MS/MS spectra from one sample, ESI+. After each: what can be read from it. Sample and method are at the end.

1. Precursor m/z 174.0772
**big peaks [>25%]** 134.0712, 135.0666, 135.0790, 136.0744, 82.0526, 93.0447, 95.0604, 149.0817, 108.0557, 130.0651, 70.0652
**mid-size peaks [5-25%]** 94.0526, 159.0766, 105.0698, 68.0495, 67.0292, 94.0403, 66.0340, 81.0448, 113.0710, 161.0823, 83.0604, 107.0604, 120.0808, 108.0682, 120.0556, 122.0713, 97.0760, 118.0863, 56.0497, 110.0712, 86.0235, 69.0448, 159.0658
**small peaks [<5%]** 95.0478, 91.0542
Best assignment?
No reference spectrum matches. No confident formula. Small ions: 130.0651 C9H8N+, 120.0808 C8H10N+, 120.0556 C6H6N3+, 118.0863 C5H12NO2+, 113.0710 C5H9N2O+, 110.0712 C5H8N3+, 107.0604 C6H7N2+, 105.0698 C8H9+, 97.0760 C5H9N2+, 95.0604 C5H7N2+, 94.0403 C4H4N3+, 93.0447 C5H5N2+, 86.0235 C3H4NO2+, 70.0652 C4H8N+, 68.0495 C4H6N+, 67.0292 C3H3N2+, 66.0340 C4H4N+, 56.0497 C3H6N+. Possible markers: 130.0651 (indole methylene), 70.0652 (proline immonium). RT 4.8 min.

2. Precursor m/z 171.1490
**big peaks [>25%]** 171.1490 [precursor], 72.0444 [C3H6NO+ loss of C6H13N], 89.0709 [C3H9N2O+ loss of C6H10], 84.0444 [C4H6NO+ loss of C5H13N], 130.0499
**mid-size peaks [5-25%]** 83.0855 [C6H11+ loss of C3H8N2O], 55.0546 [C4H7+ loss of C5H12N2O], 72.0808 [C4H10N+ loss of C5H9NO]
**small peaks [<5%]** 125.0707, 93.0578, 94.0605, 92.0496 [C6H6N+ loss of C3H13NO], 93.0521, 69.0700, 86.0965, 96.0683, 70.0653, 97.1012, 111.0916, 154.1342, 125.0962, 56.0498, 107.0857, 113.1074, 156.0937, 86.0600, 98.0964, 97.0649, 110.0715, 100.0757
Which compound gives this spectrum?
Ion C9H19N2O+, likely [M+H]+ of C9H18N2O; structure open. RT 3.7 min.
Candidates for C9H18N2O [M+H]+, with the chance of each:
3-Cyclohexyl-1,1-dimethylurea, CN(C)C(=O)NC1CCCCC1 0.45
something else 0.55

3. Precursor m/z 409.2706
**big peaks [>25%]** 112.9997 [CH6O4P+], 169.0259 [C4H10O5P+]
**mid-size peaks [5-25%]** 69.0700 [C5H9+], 81.0698 [C6H9+], 57.0339 [C3H5O+], 83.0854 [C6H11+], 95.0855 [C7H11+], 184.0732, 57.0702 [C4H9+], 97.1013 [C7H13+], 55.0546 [C4H7+], 109.1012 [C8H13+], 93.0695 [C7H9+], 71.0857 [C5H11+], 67.0543 [C5H7+]
**small peaks [<5%]** 355.2628, 84.0807, 111.1169 [C8H15+], 79.0542, 107.0852, 59.0492, 151.0756, 119.0856, 105.0698, 159.1169, 121.1012, 85.1011, 101.0597, 161.1325, 135.0802, 265.2717, 157.1015, 123.1168, 409.2653, 149.0960, 124.9997
What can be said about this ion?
Ion C20H42O6P+, likely [M+H]+ of C20H41O6P; structure open. RT 3.6 min.
Candidates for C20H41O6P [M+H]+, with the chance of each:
CCCCCCCCCCCCCCCC1OCC(COP(=O)(O)OC)O1 (in silico) 0.19
something else 0.81

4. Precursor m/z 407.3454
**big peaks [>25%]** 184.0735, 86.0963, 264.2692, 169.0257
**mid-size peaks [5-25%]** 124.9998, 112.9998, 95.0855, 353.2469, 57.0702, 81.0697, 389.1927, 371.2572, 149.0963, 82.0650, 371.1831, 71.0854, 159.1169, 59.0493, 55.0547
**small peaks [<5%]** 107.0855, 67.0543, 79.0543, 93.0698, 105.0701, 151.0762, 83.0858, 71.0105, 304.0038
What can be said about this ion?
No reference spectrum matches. No confident formula. Small ions: 159.1169 C12H15+, 149.0963 C10H13O+, 95.0855 C7H11+, 86.0963 C5H12N+, 82.0650 C5H8N+, 81.0697 C6H9+, 71.0854 C5H11+, 59.0493 C3H7O+, 57.0702 C4H9+, 55.0547 C4H7+. RT 4.5 min.

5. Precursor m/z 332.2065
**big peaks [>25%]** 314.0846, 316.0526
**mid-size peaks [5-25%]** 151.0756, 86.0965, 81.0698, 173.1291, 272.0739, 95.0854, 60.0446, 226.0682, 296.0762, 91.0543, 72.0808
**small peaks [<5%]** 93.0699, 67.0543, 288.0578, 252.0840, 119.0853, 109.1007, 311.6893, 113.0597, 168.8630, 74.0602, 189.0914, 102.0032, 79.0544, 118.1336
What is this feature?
Ion formula probably C16H30NO6+. A better scan would help confirm this. RT 3.7 min.

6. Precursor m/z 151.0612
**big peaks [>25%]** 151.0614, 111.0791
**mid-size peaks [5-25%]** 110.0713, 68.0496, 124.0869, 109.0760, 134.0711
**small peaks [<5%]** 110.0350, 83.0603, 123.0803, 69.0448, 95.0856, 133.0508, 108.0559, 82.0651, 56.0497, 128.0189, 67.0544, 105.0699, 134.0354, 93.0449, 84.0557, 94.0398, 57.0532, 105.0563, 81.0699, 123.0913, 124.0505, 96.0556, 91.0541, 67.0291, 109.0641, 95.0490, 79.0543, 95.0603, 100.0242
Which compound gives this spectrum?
Ion formula probably C6H7N4O+. RT 3.8 min.

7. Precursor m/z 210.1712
**big peaks [>25%]** 182.0813, 124.0759, 136.0760
**mid-size peaks [5-25%]** 112.0868 [C5H10N3+ loss of C5H10N2], 56.0497 [C3H6N+ loss of C7H14N4], 70.0653 [C4H8N+ loss of C6H12N4], 97.0759 [C5H9N2+ loss of C5H11N3], 193.1451 [C10H17N4+ loss of NH3], 111.0917 [C6H11N2+ loss of C4H9N3], 210.1708 [precursor], 110.0715 [C5H8N3+ loss of C5H12N2], 113.1076 [C6H13N2+ loss of C4H7N3], 109.0760 [C6H9N2+ loss of C4H11N3], 59.0606 [C2H7N2+ loss of C8H13N3], 152.1182 [C8H14N3+ loss of C2H6N2], 83.0605 [C4H7N2+ loss of C6H13N3], 118.0653, 84.0808 [C5H10N+ loss of C5H10N4], 124.0862 [C6H10N3+ loss of C4H10N2], 98.0714 [C4H8N3+ loss of C6H12N2], 99.0917 [C5H11N2+ loss of C5H9N3], 151.0981 [C7H11N4+ loss of C3H9N], 85.0761 [C4H9N2+ loss of C6H11N3], 55.0545 [C4H7+ loss of C6H13N5], 138.1026 [C7H12N3+ loss of C3H8N2], 108.0807 [C7H10N+ loss of C3H10N4], 167.1290 [C8H15N4+ loss of C2H5N], 126.1026 [C6H12N3+ loss of C4H8N2], 82.0652 [C5H8N+ loss of C5H12N4], 121.0654, 91.0540 [C7H7+ loss of C3H13N5], 192.1017, 96.0809 [C6H10N+ loss of C4H10N4], 122.0716 [C6H8N3+ loss of C4H12N2], 81.0446 [C4H5N2+ loss of C6H15N3], 84.0446
Identity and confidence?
Ion formula probably C10H20N5+. RT 4.7 min.

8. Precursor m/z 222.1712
**big peaks [>25%]** 162.0549, 222.1713 [precursor], 112.0871 [C5H10N3+ loss of C6H10N2], 70.0651 [C4H8N+ loss of C7H12N4], 97.0760 [C5H9N2+ loss of C6H11N3], 111.0916 [C6H11N2+ loss of C5H9N3], 109.0759 [C6H9N2+ loss of C5H11N3], 138.1026 [C7H12N3+ loss of C4H8N2], 179.1292 [C9H15N4+ loss of C2H5N], 110.0713 [C5H8N3+ loss of C6H12N2]
**mid-size peaks [5-25%]** 122.0712 [C6H8N3+ loss of C5H12N2], 95.0605 [C5H7N2+ loss of C6H13N3], 205.1448 [C11H17N4+ loss of NH3], 72.0807 [C4H10N+ loss of C7H10N4], 163.0976 [C8H11N4+ loss of C3H9N], 59.0606 [C2H7N2+ loss of C9H13N3], 56.0498 [C3H6N+ loss of C8H14N4], 136.0867 [C7H10N3+ loss of C4H10N2], 164.1187 [C9H14N3+ loss of C2H6N2], 151.0981 [C7H11N4+ loss of C4H9N], 85.0761 [C4H9N2+ loss of C7H11N3], 83.0604 [C4H7N2+ loss of C7H13N3], 107.0492, 111.0795, 96.0805 [C6H10N+ loss of C5H10N4], 124.0868 [C6H10N3+ loss of C5H10N2], 126.1026 [C6H12N3+ loss of C5H8N2], 68.0496 [C4H6N+ loss of C7H14N4], 123.0917 [C7H11N2+ loss of C4H9N3], 198.9781, 82.0650 [C5H8N+ loss of C6H12N4], 80.0496 [C5H6N+ loss of C6H14N4], 120.0808 [C8H10N+ loss of C3H10N4], 150.1027 [C8H12N3+ loss of C3H8N2], 121.0761 [C7H9N2+ loss of C4H11N3], 165.1137 [C8H13N4+ loss of C3H7N]
What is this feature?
Ion C11H20N5+, likely [M+H]+ of C11H19N5; structure open. RT 4.6 min.

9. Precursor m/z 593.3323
**big peaks [>25%]** 180.1019 [C10H14NO2+], 303.1702 [C17H23N2O3+], 344.1725 [C19H24N2O4+•]
**mid-size peaks [5-25%]** 124.0757 [C7H10NO+], 343.1649 [C19H23N2O4+], 59.0494 [C3H7O+], 164.0704 [C9H10NO2+], 468.2477 [C26H34N3O5+ loss of C7H11NO], 285.1599 [C17H21N2O2+], 138.0915 [C8H12NO+], 136.0758 [C8H10NO+], 120.0808 [C8H10N+]
**small peaks [<5%]** 121.0891, 225.1385, 211.1237, 162.0917, 271.1435, 212.1307, 57.0338, 96.0806, 270.1362, 469.2563, 283.1433, 134.0966, 136.1117, 57.0702, 301.1557, 81.0698, 166.0864, 269.1292
Annotation?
Likely Urobilinogen, CCC1=C(C)C(Cc2[nH]c(Cc3[nH]c(CC4NC(=O)C(C)=C4CC)c(C)c3CCC(=O)O)c(CCC(=O)O)c2C)NC1=O (C33H44N4O6, [M+H]+). RT 4.1 min.
Candidates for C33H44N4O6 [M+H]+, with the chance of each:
Urobilinogen, CCC1=C(C)C(Cc2[nH]c(Cc3[nH]c(CC4NC(=O)C(C)=C4CC)c(C)c3CCC(=O)O)c(CCC(=O)O)c2C)NC1=O 0.71
CCC1=C(C)C(Cc2[nH]c(Cc3[nH]c(CC4NC(=O)C(CC)=C4C)c(C)c3CCC(=O)O)c(CCC(=O)O)c2C)NC1=O 0.06
something else 0.23

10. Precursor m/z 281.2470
**big peaks [>25%]** 234.9994, 69.0699 [C5H9+], 81.0699 [C6H9+], 83.0855 [C6H11+ loss of C12H22O2], 95.0855 [C7H11+ loss of C11H22O2], 97.1012 [C7H13+ loss of C11H20O2], 55.0546 [C4H7+], 67.0544 [C5H7+], 58.9953, 245.2264 [C18H29+ loss of 2 H2O]
**mid-size peaks [5-25%]** 177.0117, 263.2370 [C18H31O+ loss of H2O], 109.1013 [C8H13+ loss of C10H20O2], 193.9735, 133.1011 [C10H13+ loss of C8H20O2], 111.1166 [C8H15+ loss of C10H18O2], 57.0702 [C4H9+], 93.0698 [C7H9+ loss of C11H24O2], 281.2487 [precursor], 107.0855 [C8H11+ loss of C10H22O2], 121.1011 [C9H13+ loss of C9H20O2], 175.1484, 147.1165 [C11H15+ loss of C7H18O2], 91.0541 [C7H7+ loss of C11H26O2], 123.1167 [C9H15+ loss of C9H18O2], 79.0541 [C6H7+], 161.1325, 105.0699 [C8H9+ loss of C10H24O2], 71.0855 [C5H11+], 135.1168 [C10H15+ loss of C8H18O2], 119.0855 [C9H11+ loss of C9H22O2], 163.1478 [C12H19+ loss of C6H14O2], 149.1326 [C11H17+ loss of C7H16O2], 97.0649 [C6H9O+ loss of C12H24O], 123.0803 [C8H11O+ loss of C10H22O]
**small peaks [<5%]** 83.0489 [C5H7O+ loss of C13H26O]
What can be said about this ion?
Ion formula C18H33O2+; adduct and structure open. Likely class: Fatty Acyls. RT 4.4 min.

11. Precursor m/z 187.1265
**big peaks [>25%]** 88.0216 [C3H6NS+ loss of C6H13N], 187.1254 [precursor]
**mid-size peaks [5-25%]** 83.0855 [C6H11+ loss of C3H8N2S], 70.0653 [C4H8N+ loss of C5H11NS], 118.9676, 116.9517, 146.0600, 147.0793, 160.0867, 55.0544 [C4H7+ loss of C5H12N2S], 146.0714, 116.0707, 110.0713, 117.9595, 119.9753, 112.9999, 141.1462
**small peaks [<5%]** 100.9568, 151.0976, 84.0807 [C5H10N+ loss of C4H9NS], 87.0553, 141.9830, 72.0807, 163.9654, 119.0605, 59.0605, 56.0497, 84.0443, 141.0659, 57.0336, 92.0496, 105.0448, 86.0964, 144.0808, 109.8791, 145.9552
Identity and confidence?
Tentatively 3-cyclohexyl-1,1-dimethylthiourea, CN(C)C(=S)NC1CCCCC1 (C9H18N2S, [M+H]+). RT 4.6 min.
Candidates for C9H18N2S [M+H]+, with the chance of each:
3-cyclohexyl-1,1-dimethylthiourea, CN(C)C(=S)NC1CCCCC1 0.52
something else 0.48

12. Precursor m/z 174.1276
**big peaks [>25%]** 174.1275 [precursor], 146.0600, 146.0964 [C10H12N+ loss of C2H4], 132.0807 [C9H10N+ loss of C3H6]
**mid-size peaks [5-25%]** 118.0650 [C8H8N+ loss of C4H8], 86.0964 [C5H12N+ loss of C7H4], 111.0552, 145.0886 [C10H11N+•], 115.0754, 147.0666, 128.1068, 128.0494, 144.0806 [C10H10N+ loss of C2H6], 133.0631, 134.0962 [C9H12N+ loss of C3H4], 132.0555, 159.1040 [C11H13N+•]
**small peaks [<5%]** 106.0650 [C7H8N+ loss of C5H8], 131.0728 [C9H9N+•], 158.0959 [C11H12N+ loss of CH4], 120.0554, 114.0549, 84.0443, 87.0996, 128.0701, 57.0701 [C4H9+ loss of C8H7N], 150.0657, 130.0651 [C9H8N+ loss of C3H8], 132.0450, 72.0806 [C4H10N+ loss of C8H6], 87.0553, 91.0541 [C7H7+ loss of C5H9N], 70.0652 [C4H8N+ loss of C8H8], 133.0506, 125.0732, 105.0448
Best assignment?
Ion formula C12H16N+; adduct and structure open. RT 4.3 min.
Candidates, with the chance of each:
2,2,4-Trimethyl-1,2-dihydroquinoline, CC1=CC(C)(C)Nc2ccccc21 as [M+H]+ 0.15
2-(1,2,3,4-tetrahydroquinolin-2-yl)propan-2-ol, CC(C)(O)C1CCc2ccccc2N1 as [M+H-H2O]+ 0.04
something else 0.81

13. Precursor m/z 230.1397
**big peaks [>25%]** 230.1400 [precursor], 148.0869 [C8H10N3+ loss of C4H6N2]
**mid-size peaks [5-25%]** 202.0323, 189.0364, 189.1138 [C10H13N4+ loss of C2H3N], 124.0866 [C6H10N3+ loss of C6H6N2], 161.0420, 107.0601 [C6H7N2+ loss of C6H9N3], 86.0963 [C5H12N+ loss of C7H4N4], 70.0650 [C4H8N+ loss of C8H8N4]
**small peaks [<5%]** 128.0622, 72.0807 [C4H10N+ loss of C8H6N4], 100.0757, 172.0870 [C10H10N3+ loss of C2H6N2], 169.0527, 82.0651 [C5H8N+ loss of C7H8N4], 149.0818 [C7H9N4+ loss of C5H7N], 116.0703, 66.0339 [C4H4N+ loss of C8H12N4], 145.0655, 58.0654 [C3H8N+ loss of C9H8N4], 84.0808 [C5H10N+ loss of C7H6N4], 171.1374, 190.1208, 188.0926 [C9H10N5+ loss of C3H6], 158.0604, 215.0382, 57.0703 [C4H9+ loss of C8H7N5], 104.0262, 50.9594, 197.0837, 55.0546 [C4H7+ loss of C8H9N5], 69.9520
Which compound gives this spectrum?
Ion formula C12H16N5+; adduct and structure open. A better scan would help confirm this. RT 4.5 min.

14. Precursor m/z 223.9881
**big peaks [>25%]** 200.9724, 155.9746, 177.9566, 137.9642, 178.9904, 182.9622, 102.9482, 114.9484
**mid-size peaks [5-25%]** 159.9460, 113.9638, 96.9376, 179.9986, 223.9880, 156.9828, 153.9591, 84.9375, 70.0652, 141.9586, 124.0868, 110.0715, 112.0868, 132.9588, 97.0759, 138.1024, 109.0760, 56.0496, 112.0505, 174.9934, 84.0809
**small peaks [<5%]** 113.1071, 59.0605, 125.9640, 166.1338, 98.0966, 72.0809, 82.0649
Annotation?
Reads as inorganic or metal-containing ion. A better scan would help confirm this. RT 4.6 min.

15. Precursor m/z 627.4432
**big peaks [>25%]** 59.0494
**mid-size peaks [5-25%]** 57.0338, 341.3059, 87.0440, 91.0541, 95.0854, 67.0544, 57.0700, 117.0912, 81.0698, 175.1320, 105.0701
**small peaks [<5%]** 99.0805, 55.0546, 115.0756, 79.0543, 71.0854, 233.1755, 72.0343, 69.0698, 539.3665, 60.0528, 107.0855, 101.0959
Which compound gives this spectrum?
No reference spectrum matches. No confident formula. Small ions: 117.0912 C6H13O2+, 105.0701 C8H9+, 95.0854 C7H11+, 91.0541 C7H7+, 87.0440 C4H7O2+, 81.0698 C6H9+, 67.0544 C5H7+, 59.0494 C3H7O+, 57.0700 C4H9+, 57.0338 C3H5O+. RT 4.6 min.

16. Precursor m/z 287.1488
**big peaks [>25%]** 113.0596 [C6H9O2+ loss of C8H14O4]
**mid-size peaks [5-25%]** 69.0336 [C4H5O+], 287.1460 [precursor], 156.0109
**small peaks [<5%]** 108.0442, 215.1256, 95.0854, 92.0495, 67.0542, 81.0698, 132.0136, 107.0854, 105.0699, 93.0699, 121.1015
Which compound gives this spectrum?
Ion C14H23O6+, likely [M+H]+ of C14H22O6; structure open. RT 3.6 min.
Candidates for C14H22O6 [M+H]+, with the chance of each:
C=C(C)C(=O)OCCOCCOCCOC(=O)C(=C)C 0.44
C=C(C)C(=O)OC(C)OCCOC(C)OC(=O)C(=C)C 0.07
something else 0.49

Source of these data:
Species: Mus musculus
Mass spectrometer: Q Exactive
Time: 89 days post infection
Material: colon contents
Method: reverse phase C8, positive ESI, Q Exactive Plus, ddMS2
Treatment: Trypanosoma cruzi infection
Study: Mice GIMap Large-Intestine Positive
Repository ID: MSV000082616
